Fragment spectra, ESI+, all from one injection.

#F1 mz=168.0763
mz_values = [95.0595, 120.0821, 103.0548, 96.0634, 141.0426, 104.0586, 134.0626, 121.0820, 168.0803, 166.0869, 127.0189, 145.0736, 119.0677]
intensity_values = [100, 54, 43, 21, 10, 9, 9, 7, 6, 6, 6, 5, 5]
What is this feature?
Spinacine, O=C(O)C1Cc2[nH]cnc2CN1 or a close isomer (C7H9N3O2, [M+H]+). Much of the strong signal is not assigned to this ion. RT 21 s.

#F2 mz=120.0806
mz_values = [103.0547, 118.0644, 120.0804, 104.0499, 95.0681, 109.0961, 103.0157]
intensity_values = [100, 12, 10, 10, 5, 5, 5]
ion = ["C8H7+", "", "precursor", "C7H6N+", "", "", ""]
Identity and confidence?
Tentative composition C8H10N+. A better scan would help confirm this. RT 27 s.

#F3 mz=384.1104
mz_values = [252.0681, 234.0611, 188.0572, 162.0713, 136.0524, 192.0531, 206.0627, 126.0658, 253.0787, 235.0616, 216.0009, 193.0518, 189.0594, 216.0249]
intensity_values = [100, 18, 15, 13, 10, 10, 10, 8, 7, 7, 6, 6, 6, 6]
ion = ["", "", "C8H6N5O+", "", "", "", "", "C5H8N3O+", "C6H13N4O7+", "", "", "", "", "C6H6N3O6+"]
Which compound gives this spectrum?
Likely S-N6-succinyladenosine, O=C(O)CC(Nc1ncnc2c1ncn2C1OC(CO)C(O)C1O)C(=O)O (C14H17N5O8, [M+H]+). A better scan would help confirm this. RT 49 s.
Chance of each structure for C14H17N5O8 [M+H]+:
S-N6-succinyladenosine, O=C(O)CC(Nc1ncnc2c1ncn2C1OC(CO)C(O)C1O)C(=O)O: 0.75
something else: 0.25

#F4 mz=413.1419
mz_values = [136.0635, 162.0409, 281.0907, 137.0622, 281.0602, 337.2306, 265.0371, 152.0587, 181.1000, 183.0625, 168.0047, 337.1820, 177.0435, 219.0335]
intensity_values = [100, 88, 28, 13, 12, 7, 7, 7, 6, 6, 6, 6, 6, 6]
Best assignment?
[M+H]+ of C15H20N6O8; best candidate, uncertain: N6-Threonylcarbamoyladenosine, CC(O)C(NC(=O)Nc1ncnc2c1ncn2C1OC(CO)C(O)C1O)C(=O)O. Likely class: Purine nucleosides. RT 141 s.
Chance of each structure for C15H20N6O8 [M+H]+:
N6-Threonylcarbamoyladenosine, CC(O)C(NC(=O)Nc1ncnc2c1ncn2C1OC(CO)C(O)C1O)C(=O)O: 0.70
something else: 0.30

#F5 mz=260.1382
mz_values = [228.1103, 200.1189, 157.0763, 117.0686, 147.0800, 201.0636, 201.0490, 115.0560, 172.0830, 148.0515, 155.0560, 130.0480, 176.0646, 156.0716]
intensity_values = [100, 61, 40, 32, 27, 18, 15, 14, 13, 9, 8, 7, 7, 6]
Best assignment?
Mass differences fit C3H9N to 201.0636, C2H4O2 to 200.1189. No confident formula. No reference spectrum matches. RT 147 s.

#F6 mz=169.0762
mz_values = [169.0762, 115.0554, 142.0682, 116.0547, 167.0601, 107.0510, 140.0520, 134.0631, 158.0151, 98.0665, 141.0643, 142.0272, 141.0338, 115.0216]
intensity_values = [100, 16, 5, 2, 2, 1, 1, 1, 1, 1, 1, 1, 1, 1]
ion = ["precursor", "C9H7+", "", "", "", "", "", "", "", "", "", "", "", ""]
What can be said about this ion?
[M+H]+ of C11H8N2; best candidate, uncertain: Norharman, c1ccc2c(c1)[nH]c1cnccc12. Likely class: Indoles and derivatives. A better scan would help confirm this. RT 154 s.
Chance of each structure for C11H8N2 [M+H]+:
Norharman, c1ccc2c(c1)[nH]c1cnccc12: 0.58
Carboline, c1ccc2c(c1)[nH]c1ncccc12: 0.04
something else: 0.38

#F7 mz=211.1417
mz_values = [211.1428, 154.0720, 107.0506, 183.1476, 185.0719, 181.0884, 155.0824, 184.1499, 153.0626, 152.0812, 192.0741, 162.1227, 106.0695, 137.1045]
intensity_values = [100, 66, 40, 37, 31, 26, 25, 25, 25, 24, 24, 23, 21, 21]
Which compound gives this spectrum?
Ion formula C11H19N2O2+; adduct and structure open. A better scan would help confirm this. RT 164 s.

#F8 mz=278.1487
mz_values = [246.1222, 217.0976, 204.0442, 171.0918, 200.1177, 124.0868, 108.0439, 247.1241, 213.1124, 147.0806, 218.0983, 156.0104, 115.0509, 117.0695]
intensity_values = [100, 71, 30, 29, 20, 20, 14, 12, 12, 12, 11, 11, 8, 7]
ion = ["C13H16N3O2+", "C12H13N2O2+", "", "C11H11N2+", "C12H14N3+", "C6H10N3+", "C6H6NO+", "", "", "C10H11O+", "", "", "C4H7N2O2+", "C9H9+"]
Annotation?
Tentative composition C14H20N3O3+. Another ion of the same compound would help confirm this. RT 168 s.

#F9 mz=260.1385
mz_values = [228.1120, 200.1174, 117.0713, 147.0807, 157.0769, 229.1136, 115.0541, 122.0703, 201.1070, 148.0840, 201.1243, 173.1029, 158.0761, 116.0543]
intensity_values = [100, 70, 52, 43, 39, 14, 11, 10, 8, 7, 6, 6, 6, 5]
ion = ["C13H14N3O+", "C12H14N3+", "C9H9+", "C10H11O+", "C10H9N2+", "", "C9H7+", "C6H8N3+", "", "", "", "", "", ""]
Annotation?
Tentative composition C14H18N3O2+. RT 173 s.

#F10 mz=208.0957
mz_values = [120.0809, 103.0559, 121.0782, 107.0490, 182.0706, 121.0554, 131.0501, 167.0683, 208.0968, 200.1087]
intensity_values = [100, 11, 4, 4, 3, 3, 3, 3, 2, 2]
ion = ["C8H10N+ phenylalanine immonium", "", "", "C7H7O+", "", "", "", "", "precursor", ""]
Identity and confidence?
Likely N-acetylphenylalanine, CC(=O)NC(Cc1ccccc1)C(=O)O (C11H13NO3, [M+H]+). Likely class: Carboxylic acids and derivatives. A better scan would help confirm this. RT 173 s.
Chance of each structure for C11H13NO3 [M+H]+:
N-acetylphenylalanine, CC(=O)NC(Cc1ccccc1)C(=O)O: 0.84
something else: 0.16

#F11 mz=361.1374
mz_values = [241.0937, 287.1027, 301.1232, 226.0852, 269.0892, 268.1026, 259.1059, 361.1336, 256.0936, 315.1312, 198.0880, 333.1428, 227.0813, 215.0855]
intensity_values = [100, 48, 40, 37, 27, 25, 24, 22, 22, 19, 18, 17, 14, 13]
ion = ["", "C15H15N2O4+", "", "C14H12NO2+", "", "", "C14H15N2O3+", "", "", "C17H19N2O4+", "", "C17H21N2O5+", "C13H11N2O2+", "C17H11+"]
Which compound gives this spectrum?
Tentative composition C18H21N2O6+. RT 201 s.

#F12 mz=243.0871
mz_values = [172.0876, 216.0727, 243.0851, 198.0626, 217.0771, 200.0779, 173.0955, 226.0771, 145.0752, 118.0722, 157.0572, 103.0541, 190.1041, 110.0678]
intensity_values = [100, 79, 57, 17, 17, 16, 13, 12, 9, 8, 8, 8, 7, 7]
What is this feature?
[M+H]+ of C12H10N4O2; best candidate, uncertain: lumichrome, Cc1cc2nc3[nH]c(=O)[nH]c(=O)c3nc2cc1C. RT 204 s.

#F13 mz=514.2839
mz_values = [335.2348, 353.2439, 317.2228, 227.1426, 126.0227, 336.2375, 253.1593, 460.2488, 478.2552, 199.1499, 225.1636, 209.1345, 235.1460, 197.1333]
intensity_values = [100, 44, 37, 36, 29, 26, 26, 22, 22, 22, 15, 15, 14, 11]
ion = ["C24H31O+", "", "", "C16H19O+", "C2H8NO3S+", "", "C18H21O+", "", "", "", "C17H21+", "C13H21S+", "C18H19+", "C15H17+"]
Which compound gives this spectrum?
[M+H]+ of C26H43NO7S; best candidate, uncertain: 7-oxo-taurodeoxycholate, CC(CCC(=O)NCCS(=O)(=O)O)C1CCC2C3C(=O)CC4CC(O)CCC4(C)C3CC(O)C12C. Likely class: Steroids and steroid derivatives. RT 242 s.
Chance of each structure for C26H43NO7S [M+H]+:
7-oxo-taurodeoxycholate, CC(CCC(=O)NCCS(=O)(=O)O)C1CCC2C3C(=O)CC4CC(O)CCC4(C)C3CC(O)C12C: 0.69
something else: 0.31

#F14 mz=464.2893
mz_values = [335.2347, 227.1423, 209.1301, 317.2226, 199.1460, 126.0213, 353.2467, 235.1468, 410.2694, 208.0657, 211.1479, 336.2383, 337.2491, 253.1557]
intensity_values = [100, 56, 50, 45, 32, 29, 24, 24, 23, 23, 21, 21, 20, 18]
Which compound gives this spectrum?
No confident formula. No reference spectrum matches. RT 256 s.

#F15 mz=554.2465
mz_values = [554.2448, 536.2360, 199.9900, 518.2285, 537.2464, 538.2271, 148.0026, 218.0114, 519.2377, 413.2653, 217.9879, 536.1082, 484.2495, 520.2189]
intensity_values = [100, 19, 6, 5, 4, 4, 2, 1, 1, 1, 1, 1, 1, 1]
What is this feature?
Mass differences fit H2O to 536.2360, 2 H2O to 518.2285. Candidate ion formulas, none certain: C25H42NNaO9P+ (87% of fragment height). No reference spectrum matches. RT 262 s.

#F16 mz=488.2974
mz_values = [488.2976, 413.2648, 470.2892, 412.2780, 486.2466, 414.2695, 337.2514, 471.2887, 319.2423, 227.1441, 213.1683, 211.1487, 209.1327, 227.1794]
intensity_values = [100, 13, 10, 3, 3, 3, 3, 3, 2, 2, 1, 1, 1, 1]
ion = ["precursor", "C24H38NaO4+", "C26H41NNaO5+", "", "", "", "", "", "", "C16H19O+", "", "C16H19+", "C16H17+", "C17H23+"]
Identity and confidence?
[M+Na]+ of C26H43NO6; best candidate, uncertain: glycocholic acid, CC(CCC(=O)NCC(=O)O)C1CCC2C3C(O)CC4CC(O)CCC4(C)C3CC(O)C12C. Likely class: Steroids and steroid derivatives. RT 273 s.
Chance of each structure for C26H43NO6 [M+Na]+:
glycocholic acid, CC(CCC(=O)NCC(=O)O)C1CCC2C3C(O)CC4CC(O)CCC4(C)C3CC(O)C12C: 0.62
CC(CCC(=O)NCC(=O)O)C1CCC2C3(O)CCC4CC(O)CCC4(C)C3CC(O)C12C: 0.04
something else: 0.34

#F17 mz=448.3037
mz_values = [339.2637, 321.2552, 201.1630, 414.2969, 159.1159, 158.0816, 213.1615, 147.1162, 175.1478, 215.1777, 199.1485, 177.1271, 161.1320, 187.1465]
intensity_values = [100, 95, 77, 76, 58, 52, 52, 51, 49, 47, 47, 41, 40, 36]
ion = ["", "C24H33+", "C15H21+", "", "C12H15+", "C7H12NO3+", "", "C11H15+", "C13H19+", "C16H23+", "C15H19+", "C12H17O+", "C12H17+", "C14H19+"]
What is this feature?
Ion formula C26H42NO5+; adduct and structure open. Likely class: Steroids and steroid derivatives. RT 274 s.

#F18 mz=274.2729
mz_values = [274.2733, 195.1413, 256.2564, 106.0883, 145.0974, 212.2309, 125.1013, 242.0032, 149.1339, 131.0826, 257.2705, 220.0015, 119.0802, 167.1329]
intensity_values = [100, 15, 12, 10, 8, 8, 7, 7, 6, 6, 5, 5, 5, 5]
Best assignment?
Ion formula C16H36NO2+; adduct and structure open. A better scan would help confirm this. RT 287 s.

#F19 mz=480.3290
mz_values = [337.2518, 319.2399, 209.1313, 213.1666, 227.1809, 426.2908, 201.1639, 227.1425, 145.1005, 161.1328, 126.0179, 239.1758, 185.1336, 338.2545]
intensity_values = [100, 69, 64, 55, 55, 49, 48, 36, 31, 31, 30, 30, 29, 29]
ion = ["C24H33O+", "C24H31+", "C16H17+", "", "C17H23+", "", "C15H21+", "C16H19O+", "C11H13+", "C12H17+", "C5H4NO3+", "", "C14H17+", ""]
What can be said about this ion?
Likely formula C27H45NO6 ([M+H]+, ion C27H46NO6+). Likely class: Steroids and steroid derivatives. A better scan would help confirm this. RT 291 s.
Chance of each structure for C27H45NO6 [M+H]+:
COC1CCC2(C)C(C1)CC(O)C1C2CC(O)C2(C)C(C(C)CCC(=O)NCC(=O)O)CCC12: 0.19
COC1CC2CC(O)CCC2(C)C2CC(O)C3(C)C(C(C)CCC(=O)NCC(=O)O)CCC3C12: 0.18
COC1CC2C(C(O)CC3CC(O)CCC32C)C2CCC(C(C)CCC(=O)NCC(=O)O)C12C: 0.06
CC(CCC(=O)NCCC(=O)O)C1CCC2C3C(O)CC4CC(O)CCC4(C)C3CC(O)C12C: 0.06
something else: 0.51

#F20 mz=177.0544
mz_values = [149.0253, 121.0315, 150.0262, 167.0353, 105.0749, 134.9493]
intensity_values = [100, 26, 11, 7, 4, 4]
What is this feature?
Ion formula C10H9O3+; adduct and structure open. A better scan would help confirm this. Much of the strong signal is not assigned to this ion. RT 295 s.

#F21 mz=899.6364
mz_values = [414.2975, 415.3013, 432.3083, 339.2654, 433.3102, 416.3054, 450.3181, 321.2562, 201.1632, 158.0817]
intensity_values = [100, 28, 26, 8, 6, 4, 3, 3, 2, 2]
ion = ["", "", "C26H42NO4+", "", "", "", "", "", "", ""]
What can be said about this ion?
Ion formula C52H87N2O10+; adduct and structure open. A better scan would help confirm this. RT 301 s.
Chance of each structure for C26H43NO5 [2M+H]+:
glycodeoxycholic acid, CC(CCC(=O)NCC(=O)O)C1CCC2C3CCC4CC(O)CCC4(C)C3CC(O)C12C: 0.30
Glycoursodeoxycholic acid, CC(CCC(=O)NCC(=O)O)C1CCC2C3C(O)CC4CC(O)CCC4(C)C3CCC12C: 0.26
Glycohyodeoxycholic acid, CC(CCC(=O)NCC(=O)O)C1CCC2C3CC(O)C4CC(O)CCC4(C)C3CCC12C: 0.04
something else: 0.40

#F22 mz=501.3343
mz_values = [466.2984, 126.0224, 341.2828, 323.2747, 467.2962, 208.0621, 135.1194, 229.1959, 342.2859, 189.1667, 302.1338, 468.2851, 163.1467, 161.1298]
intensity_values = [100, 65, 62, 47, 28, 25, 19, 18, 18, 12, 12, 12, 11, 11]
ion = ["C26H44NO4S+", "C2H8NO3S+", "", "", "C25H43N2O4S+", "", "", "C17H25+", "", "C11H25S+", "", "", "C12H19+", "C7H17N2O2+"]
Annotation?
Likely Taurolithocholic acid, CC(CCC(=O)NCCS(=O)(=O)O)C1CCC2C3CCC4CC(O)CCC4(C)C3CCC12C or a close isomer (C26H45NO5S, [M+NH4]+). Likely class: Steroids and steroid derivatives. RT 321 s.
Chance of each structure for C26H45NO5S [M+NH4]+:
Taurolithocholic acid, CC(CCC(=O)NCCS(=O)(=O)O)C1CCC2C3CCC4CC(O)CCC4(C)C3CCC12C: 0.39
CC(CCC(=O)NCCS(=O)(=O)O)C1CCC2C3CCC4CC(O)CCC4(C)C3CC(C)C12: 0.03
something else: 0.58

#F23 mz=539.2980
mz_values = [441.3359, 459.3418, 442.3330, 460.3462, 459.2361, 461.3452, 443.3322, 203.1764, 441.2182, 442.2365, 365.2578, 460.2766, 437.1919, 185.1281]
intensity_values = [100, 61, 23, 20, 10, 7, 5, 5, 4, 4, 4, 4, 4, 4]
ion = ["C27H46NaO3+", "C27H48NaO4+", "", "", "C21H40NaO7S+", "", "", "", "", "", "", "", "", ""]
Identity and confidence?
Likely formula C27H48O7S ([M+Na]+, ion C27H48NaO7S+). Likely class: Steroids and steroid derivatives. RT 329 s.

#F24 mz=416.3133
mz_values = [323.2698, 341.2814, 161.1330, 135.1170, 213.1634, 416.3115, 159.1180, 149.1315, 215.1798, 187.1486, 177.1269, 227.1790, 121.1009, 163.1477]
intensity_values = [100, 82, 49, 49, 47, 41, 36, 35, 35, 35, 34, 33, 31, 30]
ion = ["", "C24H37O+", "C12H17+", "C10H15+", "C16H21+", "precursor", "C12H15+", "C11H17+", "C16H23+", "C14H19+", "C12H17O+", "C17H23+", "C9H13+", "C12H19+"]
Identity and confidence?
Ion formula C26H42NO3+; adduct and structure open. Likely class: Steroids and steroid derivatives. RT 344 s.

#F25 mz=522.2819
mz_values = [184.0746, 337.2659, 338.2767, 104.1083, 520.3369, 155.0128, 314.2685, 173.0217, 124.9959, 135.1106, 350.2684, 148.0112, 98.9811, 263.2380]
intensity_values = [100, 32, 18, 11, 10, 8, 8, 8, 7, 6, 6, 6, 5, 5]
ion = ["", "", "", "C5H14NO+", "", "", "C18H36NO3+", "", "", "", "C21H36NO3+", "", "", "C18H31O+"]
Identity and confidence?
Tentatively the lipid PS 18:0 (C24H46NO10P, [M+H-H2O]+). RT 349 s.

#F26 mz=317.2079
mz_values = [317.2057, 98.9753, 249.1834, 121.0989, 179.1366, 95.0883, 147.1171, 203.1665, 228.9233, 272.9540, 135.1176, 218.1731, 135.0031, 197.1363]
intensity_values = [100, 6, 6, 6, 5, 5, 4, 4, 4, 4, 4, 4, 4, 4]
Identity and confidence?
Ion formula C18H30NaO3+; adduct and structure open. Another ion of the same compound would help confirm this. RT 368 s.

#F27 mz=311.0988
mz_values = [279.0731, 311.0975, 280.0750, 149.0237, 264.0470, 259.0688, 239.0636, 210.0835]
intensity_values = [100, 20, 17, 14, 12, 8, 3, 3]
ion = ["C14H10F3N2O+", "precursor", "", "", "", "", "", ""]
What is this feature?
[M+H]+ of C15H13F3N2O2; best candidate, uncertain: COC(=O)c1cccnc1Nc1cccc(C(F)(F)F)c1C. RT 380 s.
Chance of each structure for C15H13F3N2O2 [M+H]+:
COC(=O)c1cccnc1Nc1cccc(C(F)(F)F)c1C: 0.53
something else: 0.47

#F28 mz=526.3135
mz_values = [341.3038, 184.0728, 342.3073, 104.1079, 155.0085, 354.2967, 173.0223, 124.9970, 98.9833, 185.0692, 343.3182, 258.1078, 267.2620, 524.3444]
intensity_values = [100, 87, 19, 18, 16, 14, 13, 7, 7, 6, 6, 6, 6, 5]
ion = ["C21H41O3+", "C5H15NO4P+", "", "C5H14NO+", "", "C21H40NO3+", "", "", "H4O4P+", "", "C21H43O3+", "C8H21NO6P+", "", ""]
What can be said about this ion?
Tentatively the lipid LPS 18:0 (C24H48NO9P, [M+H]+). RT 395 s.

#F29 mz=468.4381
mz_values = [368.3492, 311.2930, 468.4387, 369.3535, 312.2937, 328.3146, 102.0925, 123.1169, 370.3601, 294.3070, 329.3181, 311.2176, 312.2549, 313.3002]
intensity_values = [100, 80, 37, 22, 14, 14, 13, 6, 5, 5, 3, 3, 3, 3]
ion = ["C23H46NO2+", "C20H39O2+", "precursor", "", "", "", "C5H12NO+", "C9H15+", "", "", "", "", "", ""]
Which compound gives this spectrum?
[M+H]+ of C29H57NO3; a weak lead is CCCCCCCCCCCCCCCCCC(=O)OCCN1C(C)(C)CC(O)CC1(C)C or something close to it. Likely class: Fatty Acyls. RT 397 s.
Chance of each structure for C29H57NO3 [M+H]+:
CCCCCCCCCCCCCCCCCC(=O)OCCN1C(C)(C)CC(O)CC1(C)C: 0.61
something else: 0.39

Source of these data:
Source given for the study: animalia
Instrument: maXis
Preparation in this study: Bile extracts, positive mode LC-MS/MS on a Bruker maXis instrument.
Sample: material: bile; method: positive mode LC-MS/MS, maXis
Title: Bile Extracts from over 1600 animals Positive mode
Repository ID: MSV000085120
